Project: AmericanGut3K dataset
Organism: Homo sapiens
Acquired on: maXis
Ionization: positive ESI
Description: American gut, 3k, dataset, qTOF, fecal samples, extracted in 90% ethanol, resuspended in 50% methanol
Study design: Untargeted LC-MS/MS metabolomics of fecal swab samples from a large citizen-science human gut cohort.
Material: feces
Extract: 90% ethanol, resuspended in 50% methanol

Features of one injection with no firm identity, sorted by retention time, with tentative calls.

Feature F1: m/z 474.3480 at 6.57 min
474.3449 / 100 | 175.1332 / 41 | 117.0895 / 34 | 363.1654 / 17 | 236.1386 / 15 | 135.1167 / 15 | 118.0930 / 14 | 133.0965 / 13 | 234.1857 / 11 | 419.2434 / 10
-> Small ions: 135.1167 C10H15+, 133.0965 C5H13N2O2+.

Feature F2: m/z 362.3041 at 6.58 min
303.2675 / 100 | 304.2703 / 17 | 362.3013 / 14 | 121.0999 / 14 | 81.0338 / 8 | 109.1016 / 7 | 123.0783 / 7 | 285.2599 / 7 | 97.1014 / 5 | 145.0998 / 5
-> Best ion formula, uncertain: C23H40NO2+. A better scan would help confirm this.
Peaks: 81.0338 C5H5O+; 97.1014 C7H13+; 109.1016 C8H13+; 121.0999 C9H13+; 303.2675 C21H35O+ loss of C2H5NO; 362.3013 precursor

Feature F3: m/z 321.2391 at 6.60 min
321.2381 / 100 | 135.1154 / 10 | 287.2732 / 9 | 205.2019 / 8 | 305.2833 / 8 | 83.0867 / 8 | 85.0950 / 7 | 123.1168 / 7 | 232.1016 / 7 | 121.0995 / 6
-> Best ion formula, uncertain: C18H34NaO3+. A better scan would help confirm this.

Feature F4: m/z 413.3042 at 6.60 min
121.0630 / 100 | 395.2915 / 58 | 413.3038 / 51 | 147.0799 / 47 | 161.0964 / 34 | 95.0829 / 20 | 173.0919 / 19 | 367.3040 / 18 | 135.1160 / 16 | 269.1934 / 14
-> Ion formula C27H41O3+; adduct and structure open. A better scan would help confirm this.

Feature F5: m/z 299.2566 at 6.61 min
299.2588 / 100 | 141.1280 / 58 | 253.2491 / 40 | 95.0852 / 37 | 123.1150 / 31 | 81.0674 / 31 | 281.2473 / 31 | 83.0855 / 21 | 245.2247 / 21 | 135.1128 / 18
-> Best ion formula, uncertain: C18H35O3+.

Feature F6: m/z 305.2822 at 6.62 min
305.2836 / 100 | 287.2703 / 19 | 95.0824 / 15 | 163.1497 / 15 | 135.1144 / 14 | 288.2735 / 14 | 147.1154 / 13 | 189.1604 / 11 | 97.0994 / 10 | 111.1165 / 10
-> Best ion formula, uncertain: C21H37O+. A better scan would help confirm this.

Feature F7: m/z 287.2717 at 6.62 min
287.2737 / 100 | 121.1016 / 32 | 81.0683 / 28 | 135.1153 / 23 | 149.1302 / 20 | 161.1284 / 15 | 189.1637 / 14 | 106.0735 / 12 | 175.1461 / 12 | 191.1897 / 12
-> No annotation.

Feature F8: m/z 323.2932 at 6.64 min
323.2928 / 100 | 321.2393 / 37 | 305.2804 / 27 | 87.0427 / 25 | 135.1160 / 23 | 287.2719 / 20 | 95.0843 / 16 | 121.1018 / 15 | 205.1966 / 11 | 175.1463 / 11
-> Ion formula C21H39O2+; adduct and structure open. A better scan would help confirm this.

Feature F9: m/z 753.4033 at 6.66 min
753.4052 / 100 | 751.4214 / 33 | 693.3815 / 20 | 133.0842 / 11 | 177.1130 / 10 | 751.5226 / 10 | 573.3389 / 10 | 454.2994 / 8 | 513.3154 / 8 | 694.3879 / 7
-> Mass differences fit C2H4O2 to 693.3815, C6H12O6 to 573.3389.

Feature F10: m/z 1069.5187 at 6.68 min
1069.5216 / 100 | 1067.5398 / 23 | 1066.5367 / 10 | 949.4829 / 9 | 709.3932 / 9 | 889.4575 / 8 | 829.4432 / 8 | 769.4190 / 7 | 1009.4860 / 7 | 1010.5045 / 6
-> Best ion formula, uncertain: C51H82NaO22+.
Peaks: 949.4829 C49H73O18+ loss of C2H9NaO4; 1069.5216 precursor

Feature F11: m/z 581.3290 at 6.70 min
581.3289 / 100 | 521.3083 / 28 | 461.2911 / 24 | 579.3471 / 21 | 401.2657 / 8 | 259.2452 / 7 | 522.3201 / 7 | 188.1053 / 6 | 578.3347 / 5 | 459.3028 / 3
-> Best ion formula, uncertain: C29H50NaO10+.
Peaks: 401.2657 C23H38NaO4+ loss of C6H12O6; 461.2911 C27H41O6+ loss of C2H9NaO4; 521.3083 C27H46NaO8+ loss of C2H4O2; 522.3201 C29H46O8+•; 581.3289 precursor

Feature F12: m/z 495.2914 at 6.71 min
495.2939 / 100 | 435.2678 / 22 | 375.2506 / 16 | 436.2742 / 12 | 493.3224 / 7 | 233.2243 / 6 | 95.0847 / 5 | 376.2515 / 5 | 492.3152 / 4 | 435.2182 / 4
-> Best ion formula, uncertain: C25H44NaO8+. A better scan would help confirm this.

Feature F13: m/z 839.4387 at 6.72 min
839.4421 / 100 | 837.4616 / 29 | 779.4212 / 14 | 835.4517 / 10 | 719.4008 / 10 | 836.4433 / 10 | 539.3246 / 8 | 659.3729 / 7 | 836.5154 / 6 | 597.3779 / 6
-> Best ion formula, uncertain: C41H68NaO16+.

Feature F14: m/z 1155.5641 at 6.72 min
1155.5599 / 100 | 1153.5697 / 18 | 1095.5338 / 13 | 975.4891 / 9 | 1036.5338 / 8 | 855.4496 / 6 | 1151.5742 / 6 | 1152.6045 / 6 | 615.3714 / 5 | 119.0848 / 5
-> Small ions: 119.0848 C9H11+.

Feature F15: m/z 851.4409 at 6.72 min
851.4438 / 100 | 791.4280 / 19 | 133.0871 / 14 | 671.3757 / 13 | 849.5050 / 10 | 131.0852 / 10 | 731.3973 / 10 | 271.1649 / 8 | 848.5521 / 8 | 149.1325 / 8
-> Best ion formula, uncertain: C42H68NaO16+.
Peaks: 131.0852 C10H11+; 149.1325 C11H17+; 271.1649 C16H24NaO2+; 671.3757 C36H56NaO10+ loss of C6H12O6; 851.4438 precursor

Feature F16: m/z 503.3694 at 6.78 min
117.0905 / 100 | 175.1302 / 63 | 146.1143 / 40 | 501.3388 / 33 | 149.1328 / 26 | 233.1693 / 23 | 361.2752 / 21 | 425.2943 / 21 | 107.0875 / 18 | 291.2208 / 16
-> Best ion formula, uncertain: C31H51O5+. A better scan would help confirm this. Some main peaks are unassigned, so the spectrum may be mixed.

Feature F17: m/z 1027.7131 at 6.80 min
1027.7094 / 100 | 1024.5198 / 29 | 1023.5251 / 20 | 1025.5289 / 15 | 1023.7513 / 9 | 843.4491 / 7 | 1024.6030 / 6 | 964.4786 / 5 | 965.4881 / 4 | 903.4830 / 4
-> Best ion formula, uncertain: C51H104NaO18+. This ion alone may not settle the call.

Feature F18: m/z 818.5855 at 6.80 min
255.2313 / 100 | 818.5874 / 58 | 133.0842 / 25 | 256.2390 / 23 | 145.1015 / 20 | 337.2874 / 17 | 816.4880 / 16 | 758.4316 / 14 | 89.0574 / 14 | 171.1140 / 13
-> [M+NH4]+ of C40H80O15; a weak lead is CCCCCCCCCCCCCC(=O)OCCOCCOCCOCCOCCOCCOCCOCCOCCOCCOCCOCCOCCO or something close to it. A better scan would help confirm this.
Candidates for C40H80O15 [M+NH4]+, with the chance of each: 64% CCCCCCCCCCCCCC(=O)OCCOCCOCCOCCOCCOCCOCCOCCOCCOCCOCCOCCOCCO; 36% none of these
Peaks: 145.1015 C11H13+; 255.2313 C16H31O2+; 337.2874 C25H37+; 818.5874 precursor

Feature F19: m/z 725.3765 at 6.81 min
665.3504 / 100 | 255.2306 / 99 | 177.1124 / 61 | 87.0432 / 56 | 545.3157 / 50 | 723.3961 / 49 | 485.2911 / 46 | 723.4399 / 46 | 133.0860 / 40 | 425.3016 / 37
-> Best ion formula, uncertain: C35H58NaO14+. A better scan would help confirm this.
Peaks: 87.0432 C4H7O2+; 133.0860 C6H13O3+; 255.2306 C16H31O2+; 545.3157 C24H49O13+ loss of C11H9NaO; 665.3504 C33H54NaO12+ loss of C2H4O2

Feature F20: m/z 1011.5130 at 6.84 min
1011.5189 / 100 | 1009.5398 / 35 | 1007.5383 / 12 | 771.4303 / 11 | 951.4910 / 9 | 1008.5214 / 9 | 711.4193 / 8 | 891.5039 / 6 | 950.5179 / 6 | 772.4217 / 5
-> Best ion formula, uncertain: C49H80NaO20+.
Peaks: 711.4193 C34H63O15+; 950.5179 C48H79NaO17+•; 951.4910 C47H76NaO18+ loss of C2H4O2; 1011.5189 precursor

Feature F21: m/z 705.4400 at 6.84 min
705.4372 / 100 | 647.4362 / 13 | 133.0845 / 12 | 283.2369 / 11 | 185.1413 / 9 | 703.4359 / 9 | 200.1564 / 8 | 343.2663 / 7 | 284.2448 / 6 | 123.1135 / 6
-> Ion formula C34H66NaO13+; adduct and structure open. A better scan would help confirm this.

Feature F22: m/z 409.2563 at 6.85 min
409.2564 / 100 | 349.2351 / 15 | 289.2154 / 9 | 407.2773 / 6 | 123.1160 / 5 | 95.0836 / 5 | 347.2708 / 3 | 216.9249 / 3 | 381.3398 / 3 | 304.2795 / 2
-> Best ion formula, uncertain: C21H38NaO6+. A better scan would help confirm this.

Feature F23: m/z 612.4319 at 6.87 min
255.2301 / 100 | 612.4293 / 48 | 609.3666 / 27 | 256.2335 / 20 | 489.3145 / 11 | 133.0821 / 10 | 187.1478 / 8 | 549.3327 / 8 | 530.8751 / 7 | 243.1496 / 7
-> Likely formula C30H58O11 ([M+NH4]+, ion C30H62NO11+). A better scan would help confirm this.
Candidates for C30H58O11 [M+NH4]+, with the chance of each: 14% CCCCCCCCCCCCCC(=O)OCCOCCOCCOCCOCCOCCOCCOCC(=O)O (in silico); 86% none of these
Peaks: 187.1478 C14H19+; 255.2301 C16H31O2+; 612.4293 precursor

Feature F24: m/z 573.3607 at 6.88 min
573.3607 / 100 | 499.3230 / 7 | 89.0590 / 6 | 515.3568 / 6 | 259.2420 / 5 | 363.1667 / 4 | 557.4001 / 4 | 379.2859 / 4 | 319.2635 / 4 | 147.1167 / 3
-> Likely formula C28H54O10 ([M+Na]+, ion C28H54NaO10+). A better scan would help confirm this.
Candidates for C28H54O10 [M+Na]+, with the chance of each: 19% CCCCCCCCCCCCCC(=O)OCCOCCOCCOCCOCCOCCOCC(=O)O (in silico); 81% none of these
Peaks: 89.0590 C4H9O2+; 147.1167 C11H15+; 259.2420 C19H31+; 573.3607 precursor

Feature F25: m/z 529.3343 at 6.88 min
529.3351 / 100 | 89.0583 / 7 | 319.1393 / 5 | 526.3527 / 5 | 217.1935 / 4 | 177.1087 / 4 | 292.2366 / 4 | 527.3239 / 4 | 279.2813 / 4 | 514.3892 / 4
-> Ion formula C26H50NaO9+; adduct and structure open. A better scan would help confirm this.

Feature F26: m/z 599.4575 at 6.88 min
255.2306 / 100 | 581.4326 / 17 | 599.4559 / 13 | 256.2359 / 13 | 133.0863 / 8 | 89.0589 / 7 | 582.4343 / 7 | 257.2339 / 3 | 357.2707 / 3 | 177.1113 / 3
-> Best ion formula, uncertain: C40H59N2O2+. This spectrum alone may not be enough to confirm it.
Candidates for C20H29NO [2M+H]+, with the chance of each: 30% 2-Undecyl-4(1H)-quinolinone, CCCCCCCCCCCc1cc(=O)c2ccccc2[nH]1; 70% none of these
Peaks: 255.2306 C16H31O2+; 599.4559 precursor

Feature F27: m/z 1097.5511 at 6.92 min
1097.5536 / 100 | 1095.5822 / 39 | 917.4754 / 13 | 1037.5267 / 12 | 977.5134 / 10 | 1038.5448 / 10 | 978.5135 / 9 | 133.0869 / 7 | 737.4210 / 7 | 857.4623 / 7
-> Best ion formula, uncertain: C53H86NaO22+. A better scan would help confirm this.
Peaks: 737.4210 C41H62NaO10+; 977.5134 C51H77O18+ loss of C2H9NaO4; 1037.5267 C51H82NaO20+ loss of C2H4O2; 1097.5536 precursor

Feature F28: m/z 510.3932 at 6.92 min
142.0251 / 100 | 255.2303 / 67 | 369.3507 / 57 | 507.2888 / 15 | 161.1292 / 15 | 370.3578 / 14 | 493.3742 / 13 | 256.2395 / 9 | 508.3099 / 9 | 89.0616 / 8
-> Best ion formula, uncertain: C26H57NO6P+. A better scan would help confirm this.
Peaks: 142.0251 C2H9NO4P+; 255.2303 C16H31O2+

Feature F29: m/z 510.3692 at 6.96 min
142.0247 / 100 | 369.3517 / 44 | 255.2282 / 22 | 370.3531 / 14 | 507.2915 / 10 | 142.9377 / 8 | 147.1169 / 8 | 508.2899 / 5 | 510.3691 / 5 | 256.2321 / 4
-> Ion formula C29H53NO4P+; adduct and structure open. A better scan would help confirm this.

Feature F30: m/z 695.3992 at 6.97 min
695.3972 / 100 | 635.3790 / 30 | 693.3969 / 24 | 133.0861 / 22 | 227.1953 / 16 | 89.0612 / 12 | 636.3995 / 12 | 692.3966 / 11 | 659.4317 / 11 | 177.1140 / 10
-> Best ion formula, uncertain: C35H60NaO12+. A better scan would help confirm this.
